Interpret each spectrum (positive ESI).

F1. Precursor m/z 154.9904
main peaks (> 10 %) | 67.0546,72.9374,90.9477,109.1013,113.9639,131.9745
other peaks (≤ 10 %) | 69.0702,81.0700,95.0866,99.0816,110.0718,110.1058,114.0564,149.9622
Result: Likely inorganic or metal-containing ion. Eluted at 123 s.

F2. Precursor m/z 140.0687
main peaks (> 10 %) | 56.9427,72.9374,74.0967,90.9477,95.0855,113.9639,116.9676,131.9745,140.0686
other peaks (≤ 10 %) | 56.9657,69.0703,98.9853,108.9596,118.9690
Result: Best ion formula, uncertain: C5H11NNaO2+. The call may need more than this one scan. Some main peaks are unassigned, so the spectrum may be mixed. Eluted at 123 s.

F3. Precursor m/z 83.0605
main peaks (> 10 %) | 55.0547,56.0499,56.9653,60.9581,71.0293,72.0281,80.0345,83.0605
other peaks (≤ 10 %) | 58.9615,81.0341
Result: The ion is C4H7N2+. This scan alone may not settle the call. Eluted at 124 s.

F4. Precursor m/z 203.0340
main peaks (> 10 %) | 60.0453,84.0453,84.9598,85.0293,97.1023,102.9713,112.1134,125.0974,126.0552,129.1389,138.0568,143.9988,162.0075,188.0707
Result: By mass alone: 85.0293 C4H5O2+, 84.0453 C4H6NO+, 60.0453 C2H6NO+. Eluted at 126 s.

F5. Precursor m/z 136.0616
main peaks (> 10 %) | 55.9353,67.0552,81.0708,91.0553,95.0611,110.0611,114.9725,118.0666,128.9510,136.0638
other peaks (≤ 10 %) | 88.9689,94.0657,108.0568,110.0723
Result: Best ion formula, uncertain: C5H6N5+. Eluted at 127 s.

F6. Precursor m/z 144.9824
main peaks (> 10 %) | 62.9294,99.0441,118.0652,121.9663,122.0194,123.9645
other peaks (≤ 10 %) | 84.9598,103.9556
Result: Likely inorganic or metal-containing ion. Eluted at 128 s.

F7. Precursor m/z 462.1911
main peaks (> 10 %) | 76.0223 [C2H6NS+],84.0453 [C4H6NO+],130.0517 [C8H6N2+•],162.0221 [C5H8NO3S+],177.0330,179.0491,230.1244,333.1543 [C15H25O8+]
other peaks (≤ 10 %) | 70.0658 [C4H8N+],74.0067 [C2H4NS+],109.1024,144.0125 [C5H6NO2S+],145.0628,387.1625
Result: Likely formula C19H31N3O8S ([M+H]+, ion C19H32N3O8S+). Likely class: Carboxylic acids and derivatives. Eluted at 128 s.

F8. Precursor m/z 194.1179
main peaks (> 10 %) | 58.0656 [C3H8N+],135.0443 [C8H7O2+],178.0324,194.1179 [C11H16NO2+ precursor]
other peaks (≤ 10 %) | 109.9588,113.9651,125.9656,131.9762,136.0476,149.9639,150.0091,150.0393,172.9528,190.9661
Result: Likely formula C11H15NO2 ([M+H]+, ion C11H16NO2+). Eluted at 129 s.

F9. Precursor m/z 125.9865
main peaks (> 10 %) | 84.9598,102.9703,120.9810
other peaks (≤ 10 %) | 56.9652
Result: Likely calcium adduct ion: CaC3H4NO2+. Eluted at 130 s.

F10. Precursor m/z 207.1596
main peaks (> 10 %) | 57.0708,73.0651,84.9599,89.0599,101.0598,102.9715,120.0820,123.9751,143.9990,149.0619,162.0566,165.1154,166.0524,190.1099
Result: By mass alone: 89.0599 C4H9O2+, 57.0708 C4H9+. Eluted at 130 s.

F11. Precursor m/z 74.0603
main peaks (> 10 %) | 56.0500 [C3H6N+],57.0340 [C3H5O+],74.0603 [C3H8NO+ precursor]
other peaks (≤ 10 %) | 57.0456,58.0296 [C2H4NO+],59.5216,68.5271,71.0300
Result: Likely formula C3H7NO ([M+H]+, ion C3H8NO+). Eluted at 132 s.
Candidates for C3H7NO [M+H]+, with the chance of each: Aminoacetone, CC(=O)CN: 0.39; Propanamide, CCC(N)=O: 0.04; 3-Aminopropanal, NCCC=O: 0.03; none of these: 0.54

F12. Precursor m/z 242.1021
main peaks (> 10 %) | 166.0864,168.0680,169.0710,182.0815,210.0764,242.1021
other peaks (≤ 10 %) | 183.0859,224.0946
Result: Mass differences fit CH4O to 210.0764, C2H4O2 to 182.0815. Eluted at 132 s.

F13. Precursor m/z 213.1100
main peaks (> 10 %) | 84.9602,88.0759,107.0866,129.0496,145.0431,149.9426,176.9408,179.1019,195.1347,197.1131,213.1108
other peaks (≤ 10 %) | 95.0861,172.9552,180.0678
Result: By mass alone: 88.0759 C4H10NO+. Eluted at 134 s.

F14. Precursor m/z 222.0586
main peaks (> 10 %) | 204.0480 [C11H10NOS+],205.0512,222.0584 [C11H12NO2S+ precursor]
other peaks (≤ 10 %) | 155.9747,176.0531 [C10H10NS+],177.9565,200.9727
Result: Likely formula C11H11NO2S ([M+H]+, ion C11H12NO2S+). Eluted at 135 s.

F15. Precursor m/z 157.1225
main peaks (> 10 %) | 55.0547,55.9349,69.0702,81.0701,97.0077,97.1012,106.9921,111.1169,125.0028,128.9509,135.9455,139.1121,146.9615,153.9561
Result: Likely formula C9H16O2 ([M+H]+, ion C9H17O2+). Some main peaks are unassigned, so the spectrum may be mixed. Eluted at 137 s.

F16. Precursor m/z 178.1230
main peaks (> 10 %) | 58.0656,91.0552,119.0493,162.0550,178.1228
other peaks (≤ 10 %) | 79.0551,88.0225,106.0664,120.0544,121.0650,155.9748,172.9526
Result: Likely formula C11H15NO ([M+H]+, ion C11H16NO+). Eluted at 140 s.

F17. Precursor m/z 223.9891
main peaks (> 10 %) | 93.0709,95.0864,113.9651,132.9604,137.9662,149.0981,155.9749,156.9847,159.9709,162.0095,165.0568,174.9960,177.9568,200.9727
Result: Likely inorganic or metal-containing ion. Eluted at 140 s.

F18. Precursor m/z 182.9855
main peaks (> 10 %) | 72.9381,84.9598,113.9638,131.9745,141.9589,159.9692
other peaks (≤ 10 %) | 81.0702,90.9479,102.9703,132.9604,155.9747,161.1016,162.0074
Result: Likely inorganic or metal-containing ion. Eluted at 141 s.

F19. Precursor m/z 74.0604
main peaks (> 10 %) | 56.0500 [C3H6N+],57.0340 [C3H5O+],59.5215,74.0603 [C3H8NO+ precursor]
other peaks (≤ 10 %) | 57.0456,58.0295 [C2H4NO+],68.5271,71.0300
Result: Likely formula C3H7NO ([M+H]+, ion C3H8NO+). Eluted at 142 s.
Candidates for C3H7NO [M+H]+, with the chance of each: Aminoacetone, CC(=O)CN: 0.42; Acetone oxime, CC(C)=NO: 0.06; N-Methylacetamide, CNC(C)=O: 0.03; 3-Aminopropanal, NCCC=O: 0.03; none of these: 0.46

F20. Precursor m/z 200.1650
main peaks (> 10 %) | 67.0546 [C5H7+],74.0967,81.0701 [C6H9+],85.0649 [C5H9O+],95.0856 [C7H11+],114.1279,128.9510,131.9745,146.9617,147.1190,149.9850,156.1385 [C9H18NO+],159.9693,160.1332 [C8H18NO2+]
Result: Best ion formula, uncertain: C11H22NO2+. Eluted at 142 s.

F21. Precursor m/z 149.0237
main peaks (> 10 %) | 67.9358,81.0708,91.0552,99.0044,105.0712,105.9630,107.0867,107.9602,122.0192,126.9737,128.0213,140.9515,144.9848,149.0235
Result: Likely inorganic or metal-containing ion. Eluted at 144 s.

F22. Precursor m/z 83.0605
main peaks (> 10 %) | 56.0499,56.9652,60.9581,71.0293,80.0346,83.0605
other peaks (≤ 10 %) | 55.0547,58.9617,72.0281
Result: The ion is C4H7N2+. This scan alone may not settle the call. Eluted at 144 s.

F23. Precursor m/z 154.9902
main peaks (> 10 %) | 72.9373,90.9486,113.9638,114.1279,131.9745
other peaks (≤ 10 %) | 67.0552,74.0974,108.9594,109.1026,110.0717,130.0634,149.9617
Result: Likely inorganic or metal-containing ion. Eluted at 145 s.

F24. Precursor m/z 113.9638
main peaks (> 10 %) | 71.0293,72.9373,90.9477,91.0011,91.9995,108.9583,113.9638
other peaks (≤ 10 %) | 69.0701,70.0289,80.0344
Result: Likely iron adduct ion: FeC2H4NO+. Eluted at 145 s.

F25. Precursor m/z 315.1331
main peaks (> 10 %) | 60.0811 [C3H10N+],69.0702 [C5H9+],85.0285 [C4H5O2+],149.0961 [C10H13O+],153.1274,227.1178 [C14H15N2O+],240.0890 [C14H12N2O2+•],255.1124 [C15H15N2O2+],256.1162,297.1223 [C17H17N2O3+]
other peaks (≤ 10 %) | 86.0319,107.0490 [C7H7O+],255.1631,298.1257
Result: [M+H]+ of C17H18N2O4; a weak lead is C=CC1=C(C)C(=O)NC1=Cc1[nH]c(C=O)c(CCC(=O)O)c1C or something close to it. This scan alone may not settle the call. Eluted at 146 s.
Candidates for C17H18N2O4 [M+H]+, with the chance of each: DMCM, CCc1c(C(=O)OC)ncc2[nH]c3cc(OC)c(OC)cc3c12: 0.30; C=CC1=C(C)C(=Cc2[nH]c(C=O)c(CCC(=O)O)c2C)NC1=O: 0.07; C=CC1=C(C)C(=O)NC1=Cc1[nH]c(C=O)c(CCC(=O)O)c1C: 0.06; none of these: 0.57

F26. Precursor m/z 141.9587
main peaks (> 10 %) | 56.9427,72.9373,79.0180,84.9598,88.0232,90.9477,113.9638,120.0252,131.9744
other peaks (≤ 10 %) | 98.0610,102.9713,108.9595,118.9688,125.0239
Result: Likely iron adduct ion: FeC3H4NO2+. Eluted at 147 s.

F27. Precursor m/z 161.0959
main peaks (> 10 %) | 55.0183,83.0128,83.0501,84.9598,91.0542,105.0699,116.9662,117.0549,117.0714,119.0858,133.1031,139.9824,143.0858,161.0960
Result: The ion is C11H13O+. Eluted at 148 s.

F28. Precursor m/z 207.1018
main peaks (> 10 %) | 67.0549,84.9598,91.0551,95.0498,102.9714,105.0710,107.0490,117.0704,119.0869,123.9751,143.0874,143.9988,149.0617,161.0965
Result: The ion is C12H15O3+. Another ion of the same compound would help confirm this. Eluted at 148 s.

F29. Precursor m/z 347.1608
main peaks (> 10 %) | 136.0621 [C7H8N2O+•],137.0462 [C7H7NO2+•],241.0969 [C14H13N2O2+],255.1124 [C15H15N2O2+],283.1074 [C16H15N2O3+],284.1155 [C16H16N2O3+•],315.1338 [C17H19N2O4+]
other peaks (≤ 10 %) | 97.0292 [C5H5O2+],226.0770,229.1007,256.1180
Result: Best ion formula, uncertain: C18H23N2O5+. Eluted at 149 s.

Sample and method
Source: Mus musculus
Acquired on: Q-Exactive
Preparation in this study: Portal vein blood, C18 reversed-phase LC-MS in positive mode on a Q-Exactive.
Material: portal vein blood
Medium: high-fat diet
Latitude and longitude as deposited: 32.84 N, 117.26 W
Time: 8 weeks
Method: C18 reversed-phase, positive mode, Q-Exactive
Treatment: air (control)
Genotype: LDLR knockout
Dataset: Mouse Blood Metabolites
Keywords: Mouse, Blood
Repository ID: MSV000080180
